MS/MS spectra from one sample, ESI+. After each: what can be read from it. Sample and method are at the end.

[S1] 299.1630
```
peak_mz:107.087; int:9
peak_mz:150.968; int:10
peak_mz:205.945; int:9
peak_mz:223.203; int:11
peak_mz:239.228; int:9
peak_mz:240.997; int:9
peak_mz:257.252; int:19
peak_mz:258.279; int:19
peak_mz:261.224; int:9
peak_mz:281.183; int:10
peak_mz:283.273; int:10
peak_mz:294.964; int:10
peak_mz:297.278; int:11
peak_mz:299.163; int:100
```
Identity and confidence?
By mass alone: 107.087 C8H11+. Eluted at 561 s.

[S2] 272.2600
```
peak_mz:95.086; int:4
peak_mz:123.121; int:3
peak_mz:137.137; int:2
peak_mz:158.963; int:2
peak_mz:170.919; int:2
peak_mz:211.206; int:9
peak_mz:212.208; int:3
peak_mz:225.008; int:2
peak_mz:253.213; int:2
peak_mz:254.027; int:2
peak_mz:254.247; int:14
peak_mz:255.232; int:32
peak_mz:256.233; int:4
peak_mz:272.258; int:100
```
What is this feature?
Tentatively Myristoyl Ethanolamide, CCCCCCCCCCCCCC(=O)NCCO or a related isomer (C16H33NO2, [M+H]+). Eluted at 566 s.
Annotated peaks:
- m/z 272.258 C16H34NO2+ (precursor)
- m/z 255.232 C16H31O2+ (NH3 lost)
- m/z 254.247 C16H32NO+ (H2O lost)
- m/z 211.206 C14H27O+ (C2H7NO lost)
- m/z 95.086 C7H11+ (C9H23NO2 lost)
Structure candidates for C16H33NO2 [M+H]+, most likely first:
- Myristoyl Ethanolamide, CCCCCCCCCCCCCC(=O)NCCO (31%)
- none of these (69%)

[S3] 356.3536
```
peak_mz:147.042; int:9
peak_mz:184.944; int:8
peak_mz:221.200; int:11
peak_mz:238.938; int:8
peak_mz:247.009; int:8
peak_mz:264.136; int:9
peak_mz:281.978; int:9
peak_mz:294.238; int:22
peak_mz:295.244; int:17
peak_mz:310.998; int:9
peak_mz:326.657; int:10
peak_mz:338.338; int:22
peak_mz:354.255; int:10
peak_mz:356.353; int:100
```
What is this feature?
Ion formula probably C22H46NO2+. Eluted at 568 s.

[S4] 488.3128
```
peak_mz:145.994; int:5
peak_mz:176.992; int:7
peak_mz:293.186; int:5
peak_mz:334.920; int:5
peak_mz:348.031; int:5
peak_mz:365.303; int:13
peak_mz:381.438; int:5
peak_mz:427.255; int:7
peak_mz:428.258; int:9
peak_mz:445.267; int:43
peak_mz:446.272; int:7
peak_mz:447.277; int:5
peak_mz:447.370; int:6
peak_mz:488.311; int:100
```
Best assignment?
A weak lead: LPE O-18:1, C23H48NO6P, [M+Na]+. Eluted at 570 s.
Annotated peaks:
- m/z 488.311 C23H48NNaO6P+ (precursor)
- m/z 445.267 C21H43NaO6P+ (C2H5N lost)
- m/z 427.255 C21H41NaO5P+ (C2H7NO lost)
- m/z 365.303 C21H42NaO3+ (C2H6NO3P lost)
- m/z 293.186 C14H30O4P+ (C9H18NNaO2 lost)
- m/z 176.992 C3H7NaO5P+

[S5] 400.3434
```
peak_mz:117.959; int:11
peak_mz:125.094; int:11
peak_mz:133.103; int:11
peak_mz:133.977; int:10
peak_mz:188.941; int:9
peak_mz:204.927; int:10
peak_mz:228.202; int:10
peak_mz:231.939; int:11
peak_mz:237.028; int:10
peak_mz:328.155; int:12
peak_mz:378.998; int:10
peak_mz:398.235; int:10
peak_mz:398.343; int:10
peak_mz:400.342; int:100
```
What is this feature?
Ion formula probably C23H46NO4+. Eluted at 576 s.

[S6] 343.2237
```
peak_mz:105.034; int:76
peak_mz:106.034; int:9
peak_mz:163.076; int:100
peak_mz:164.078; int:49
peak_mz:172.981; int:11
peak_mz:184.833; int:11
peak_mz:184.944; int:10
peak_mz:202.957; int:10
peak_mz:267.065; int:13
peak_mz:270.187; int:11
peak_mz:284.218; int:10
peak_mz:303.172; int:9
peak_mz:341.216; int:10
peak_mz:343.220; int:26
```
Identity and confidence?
[M+Na]+ of C20H32O3; best candidate, uncertain: Grindelic acid, CC1=CCC2C(C)(C)CCCC2(C)C12CCC(C)(CC(=O)O)O2. A better scan would help confirm this. Eluted at 577 s.
Annotated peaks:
- m/z 343.220 C20H32NaO3+ (precursor)
- m/z 163.076 C10H11O2+ (C10H21NaO lost)
- m/z 105.034 C7H5O+
Structure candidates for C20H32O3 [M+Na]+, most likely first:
- Grindelic acid, CC1=CCC2C(C)(C)CCCC2(C)C12CCC(C)(CC(=O)O)O2 (54%)
- none of these (46%)

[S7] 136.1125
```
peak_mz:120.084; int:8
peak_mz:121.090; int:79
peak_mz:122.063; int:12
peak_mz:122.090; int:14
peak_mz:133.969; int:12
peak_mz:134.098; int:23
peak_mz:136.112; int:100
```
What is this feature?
Composition C9H14N+; not identified further. A better scan would help confirm this. Eluted at 580 s.

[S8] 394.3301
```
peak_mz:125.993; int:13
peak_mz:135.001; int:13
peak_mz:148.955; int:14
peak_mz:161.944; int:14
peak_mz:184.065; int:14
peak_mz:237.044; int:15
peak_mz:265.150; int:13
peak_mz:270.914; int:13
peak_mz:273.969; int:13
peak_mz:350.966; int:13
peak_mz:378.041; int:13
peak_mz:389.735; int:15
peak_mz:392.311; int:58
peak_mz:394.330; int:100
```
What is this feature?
Composition C22H45NNaO3+; not identified further. Another ion of the same compound would help confirm this. Some main peaks are unassigned, so the spectrum may be mixed. Eluted at 582 s.

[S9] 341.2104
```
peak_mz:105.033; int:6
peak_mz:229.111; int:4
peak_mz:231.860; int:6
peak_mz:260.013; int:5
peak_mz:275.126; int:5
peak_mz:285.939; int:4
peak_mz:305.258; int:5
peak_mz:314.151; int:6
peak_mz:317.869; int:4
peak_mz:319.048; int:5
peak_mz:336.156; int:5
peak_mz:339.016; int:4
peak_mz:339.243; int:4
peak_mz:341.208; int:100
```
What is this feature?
Ion formula probably C22H29O3+. A better scan would help confirm this. Eluted at 585 s.

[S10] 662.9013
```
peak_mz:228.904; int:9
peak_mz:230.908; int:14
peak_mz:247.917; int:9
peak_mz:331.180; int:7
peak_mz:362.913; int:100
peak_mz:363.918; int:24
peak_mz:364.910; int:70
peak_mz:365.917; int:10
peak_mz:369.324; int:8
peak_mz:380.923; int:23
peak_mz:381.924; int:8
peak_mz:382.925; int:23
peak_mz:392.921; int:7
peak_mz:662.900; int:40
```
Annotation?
Reads as inorganic or metal-containing ion. A better scan would help confirm this. Eluted at 587 s.

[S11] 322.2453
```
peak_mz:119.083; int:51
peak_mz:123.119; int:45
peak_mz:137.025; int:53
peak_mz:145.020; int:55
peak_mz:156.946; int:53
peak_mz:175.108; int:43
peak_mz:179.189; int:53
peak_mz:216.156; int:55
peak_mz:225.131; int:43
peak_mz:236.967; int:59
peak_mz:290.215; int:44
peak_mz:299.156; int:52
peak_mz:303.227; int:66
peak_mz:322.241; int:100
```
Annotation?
Ion formula probably C20H33O3+. The selected precursor is its M+1 isotope peak. Eluted at 590 s.

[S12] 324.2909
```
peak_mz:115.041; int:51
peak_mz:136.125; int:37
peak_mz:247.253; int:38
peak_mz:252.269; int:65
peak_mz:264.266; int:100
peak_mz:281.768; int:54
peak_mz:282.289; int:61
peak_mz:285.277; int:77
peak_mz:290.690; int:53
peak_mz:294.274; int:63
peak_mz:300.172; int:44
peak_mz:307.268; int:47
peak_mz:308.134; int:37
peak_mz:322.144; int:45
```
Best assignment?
Ion formula probably C20H38NO2+. Eluted at 601 s.

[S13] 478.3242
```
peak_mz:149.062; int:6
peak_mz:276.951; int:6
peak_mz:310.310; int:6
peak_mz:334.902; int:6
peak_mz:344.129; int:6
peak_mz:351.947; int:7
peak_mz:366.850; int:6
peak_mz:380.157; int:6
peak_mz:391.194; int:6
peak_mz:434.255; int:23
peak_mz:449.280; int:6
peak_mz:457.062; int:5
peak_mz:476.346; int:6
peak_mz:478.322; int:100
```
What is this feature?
Ion formula probably C33H40N3+. Eluted at 605 s.

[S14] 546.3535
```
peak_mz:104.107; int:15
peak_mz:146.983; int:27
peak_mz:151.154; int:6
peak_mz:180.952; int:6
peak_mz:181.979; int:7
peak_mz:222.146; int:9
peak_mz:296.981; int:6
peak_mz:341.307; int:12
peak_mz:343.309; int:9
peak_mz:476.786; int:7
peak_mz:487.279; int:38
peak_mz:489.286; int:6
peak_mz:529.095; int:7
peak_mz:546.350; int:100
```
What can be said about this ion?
A weak lead: LPC 18:0, C26H54NO7P, [M+Na]+. Eluted at 607 s.
Annotated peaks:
- m/z 546.350 C26H54NNaO7P+ (precursor)
- m/z 487.279 C23H45NaO7P+ (C3H9N lost)
- m/z 222.146 C11H21NNaO2+
- m/z 104.107 C5H14NO+

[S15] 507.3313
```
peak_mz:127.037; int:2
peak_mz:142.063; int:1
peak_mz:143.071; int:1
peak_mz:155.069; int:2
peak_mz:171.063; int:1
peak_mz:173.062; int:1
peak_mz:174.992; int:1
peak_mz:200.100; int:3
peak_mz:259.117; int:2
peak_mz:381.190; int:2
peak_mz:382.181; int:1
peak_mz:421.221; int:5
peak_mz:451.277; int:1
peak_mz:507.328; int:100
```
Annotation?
Ion formula probably C29H47O7+. Eluted at 609 s.

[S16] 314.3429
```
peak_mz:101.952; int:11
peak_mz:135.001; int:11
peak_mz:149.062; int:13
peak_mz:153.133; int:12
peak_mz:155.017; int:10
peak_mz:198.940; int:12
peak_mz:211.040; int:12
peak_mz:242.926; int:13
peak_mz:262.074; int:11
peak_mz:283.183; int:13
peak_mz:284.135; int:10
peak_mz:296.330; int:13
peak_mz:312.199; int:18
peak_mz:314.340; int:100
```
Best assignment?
Ion formula probably C20H44NO+. A better scan would help confirm this. Some main peaks are unassigned, so the spectrum may be mixed. Eluted at 610 s.

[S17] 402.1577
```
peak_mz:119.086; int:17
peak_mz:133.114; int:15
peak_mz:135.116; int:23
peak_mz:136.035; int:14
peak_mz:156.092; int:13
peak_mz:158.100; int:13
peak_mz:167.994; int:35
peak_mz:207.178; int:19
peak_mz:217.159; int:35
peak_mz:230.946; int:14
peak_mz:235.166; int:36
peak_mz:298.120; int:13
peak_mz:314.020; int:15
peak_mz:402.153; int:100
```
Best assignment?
Tentative formulas, best first: C18H28NO7S+ (72% of fragment height). Eluted at 611 s.

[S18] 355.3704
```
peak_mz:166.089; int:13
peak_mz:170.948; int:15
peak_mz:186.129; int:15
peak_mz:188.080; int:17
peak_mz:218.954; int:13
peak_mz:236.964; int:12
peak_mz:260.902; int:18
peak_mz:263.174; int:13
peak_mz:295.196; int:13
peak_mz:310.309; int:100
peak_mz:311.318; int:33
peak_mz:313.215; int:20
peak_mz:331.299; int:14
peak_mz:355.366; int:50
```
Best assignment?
Ion formula probably C22H47N2O+. Eluted at 612 s.

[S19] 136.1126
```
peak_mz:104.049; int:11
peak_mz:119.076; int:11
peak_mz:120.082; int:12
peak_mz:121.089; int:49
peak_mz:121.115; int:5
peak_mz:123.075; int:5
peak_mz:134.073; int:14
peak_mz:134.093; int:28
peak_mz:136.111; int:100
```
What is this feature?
Composition C9H14N+; not identified further. A better scan would help confirm this. Eluted at 613 s.

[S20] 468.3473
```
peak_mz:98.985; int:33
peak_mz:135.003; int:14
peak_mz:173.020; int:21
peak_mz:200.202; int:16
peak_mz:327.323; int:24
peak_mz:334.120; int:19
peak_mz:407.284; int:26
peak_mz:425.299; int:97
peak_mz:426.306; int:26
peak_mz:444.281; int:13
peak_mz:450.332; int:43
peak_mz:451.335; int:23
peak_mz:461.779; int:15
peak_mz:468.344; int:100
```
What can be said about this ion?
Composition C23H51NO6P+; not identified further. A better scan would help confirm this. Eluted at 615 s.

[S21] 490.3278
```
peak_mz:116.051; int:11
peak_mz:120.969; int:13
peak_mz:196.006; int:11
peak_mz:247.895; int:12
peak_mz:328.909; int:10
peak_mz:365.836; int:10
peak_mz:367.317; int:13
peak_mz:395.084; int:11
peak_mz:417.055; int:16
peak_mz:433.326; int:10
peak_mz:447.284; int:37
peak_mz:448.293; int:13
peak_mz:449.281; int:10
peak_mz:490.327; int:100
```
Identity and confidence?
Composition C23H50NNaO6P+; not identified further. A better scan would help confirm this. Eluted at 615 s.

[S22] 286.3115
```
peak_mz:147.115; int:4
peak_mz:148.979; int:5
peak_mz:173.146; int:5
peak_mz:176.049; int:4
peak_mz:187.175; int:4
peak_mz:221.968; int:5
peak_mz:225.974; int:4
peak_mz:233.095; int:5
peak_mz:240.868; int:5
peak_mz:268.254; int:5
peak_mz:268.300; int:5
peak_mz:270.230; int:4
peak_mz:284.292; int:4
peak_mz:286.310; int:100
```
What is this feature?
Ion formula probably C18H40NO+. A better scan would help confirm this. Eluted at 622 s.

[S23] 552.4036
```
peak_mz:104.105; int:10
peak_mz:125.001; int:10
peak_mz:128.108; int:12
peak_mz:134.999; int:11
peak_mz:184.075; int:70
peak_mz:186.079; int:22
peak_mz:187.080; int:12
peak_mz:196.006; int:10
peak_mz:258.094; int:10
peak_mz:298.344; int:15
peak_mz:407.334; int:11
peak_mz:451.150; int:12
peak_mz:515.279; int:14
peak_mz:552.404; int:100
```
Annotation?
Composition C28H59NO7P+; not identified further. A better scan would help confirm this. Eluted at 624 s.

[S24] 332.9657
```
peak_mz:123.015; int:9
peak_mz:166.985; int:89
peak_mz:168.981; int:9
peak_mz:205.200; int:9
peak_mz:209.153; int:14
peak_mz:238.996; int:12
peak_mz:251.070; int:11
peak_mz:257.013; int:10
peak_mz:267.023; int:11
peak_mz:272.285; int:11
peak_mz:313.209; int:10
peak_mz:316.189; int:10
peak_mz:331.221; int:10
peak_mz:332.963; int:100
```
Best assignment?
Reads as inorganic or metal-containing ion. A better scan would help confirm this. Eluted at 625 s.

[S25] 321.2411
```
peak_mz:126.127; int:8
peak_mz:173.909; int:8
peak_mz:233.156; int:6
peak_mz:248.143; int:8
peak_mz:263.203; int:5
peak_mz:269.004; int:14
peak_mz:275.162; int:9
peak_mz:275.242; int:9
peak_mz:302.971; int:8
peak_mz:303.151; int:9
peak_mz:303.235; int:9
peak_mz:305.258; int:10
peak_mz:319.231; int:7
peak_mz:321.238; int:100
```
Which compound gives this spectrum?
Ion formula probably C20H33O3+. A better scan would help confirm this. Eluted at 627 s.

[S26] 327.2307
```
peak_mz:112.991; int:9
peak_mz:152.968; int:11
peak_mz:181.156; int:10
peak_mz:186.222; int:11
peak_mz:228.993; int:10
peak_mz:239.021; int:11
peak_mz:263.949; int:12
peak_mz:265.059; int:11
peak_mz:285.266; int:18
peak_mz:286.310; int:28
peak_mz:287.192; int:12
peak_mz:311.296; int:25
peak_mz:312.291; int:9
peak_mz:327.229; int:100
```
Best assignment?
Composition C20H32NaO2+; not identified further. Another ion of the same compound would help confirm this. Eluted at 628 s.

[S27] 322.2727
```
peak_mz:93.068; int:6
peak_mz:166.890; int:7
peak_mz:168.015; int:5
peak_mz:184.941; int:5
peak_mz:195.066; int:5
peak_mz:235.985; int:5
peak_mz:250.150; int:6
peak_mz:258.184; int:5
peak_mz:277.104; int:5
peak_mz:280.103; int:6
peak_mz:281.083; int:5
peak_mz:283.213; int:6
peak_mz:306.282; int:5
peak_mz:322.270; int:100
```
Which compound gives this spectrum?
Ion formula probably C20H36NO2+. A better scan would help confirm this. Eluted at 639 s.

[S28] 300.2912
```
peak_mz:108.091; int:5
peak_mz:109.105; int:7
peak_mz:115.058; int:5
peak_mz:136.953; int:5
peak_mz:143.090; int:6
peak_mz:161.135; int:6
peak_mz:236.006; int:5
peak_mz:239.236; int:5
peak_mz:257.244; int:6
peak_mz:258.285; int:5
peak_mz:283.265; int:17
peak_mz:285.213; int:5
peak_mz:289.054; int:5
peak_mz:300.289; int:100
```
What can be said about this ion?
Composition C18H38NO2+; not identified further. Eluted at 639 s.

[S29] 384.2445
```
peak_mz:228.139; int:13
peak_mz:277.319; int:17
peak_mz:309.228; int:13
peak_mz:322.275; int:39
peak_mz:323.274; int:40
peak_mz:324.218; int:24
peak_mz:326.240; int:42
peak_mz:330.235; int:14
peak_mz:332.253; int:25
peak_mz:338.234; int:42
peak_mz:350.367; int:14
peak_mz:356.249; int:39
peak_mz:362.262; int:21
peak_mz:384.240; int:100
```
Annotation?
Mass differences fit CO to 356.249, CH2O2 to 338.234, C2H4O2 to 324.218. Eluted at 644 s.

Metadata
Sample origin: Streptococcus parasanguinis
Mass spectrometer: maXis
Run details: material: biofilm extract
Project: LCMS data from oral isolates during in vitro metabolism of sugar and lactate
